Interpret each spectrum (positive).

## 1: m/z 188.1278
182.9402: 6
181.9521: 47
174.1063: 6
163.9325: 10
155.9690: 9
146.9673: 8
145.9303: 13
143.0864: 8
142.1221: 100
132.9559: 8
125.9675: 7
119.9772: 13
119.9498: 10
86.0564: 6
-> Likely formula C9H17NO3 ([M+H]+, ion C9H18NO3+). Class: Carboxylic acids and derivatives. Estimated probability 0.86. Elutes at 0.5 min.
Peaks:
- 142.1221: C8H16NO+

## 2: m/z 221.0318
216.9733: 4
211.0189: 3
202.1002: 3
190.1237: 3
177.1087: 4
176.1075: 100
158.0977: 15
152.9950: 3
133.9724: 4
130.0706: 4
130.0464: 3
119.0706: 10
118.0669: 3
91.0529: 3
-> No confident match or formula. Elutes at 0.8 min.

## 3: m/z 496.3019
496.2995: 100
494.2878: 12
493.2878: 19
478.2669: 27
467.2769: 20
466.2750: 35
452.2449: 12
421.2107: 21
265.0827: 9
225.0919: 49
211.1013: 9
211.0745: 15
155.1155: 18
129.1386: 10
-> Likely formula C28H38N4O4 ([M+H]+, ion C28H39N4O4+). What was isolated is the M+1 isotope of that ion. Estimated probability 0.86. Elutes at 2.4 min.

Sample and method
Organism or sample type: Homo sapiens
Acquired on: impact
Time: day 24
Method: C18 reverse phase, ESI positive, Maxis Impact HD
Material: feces
Extract: ethanol-water (9:1)
Clinical group: healthy
Title: Malawi Legume Study
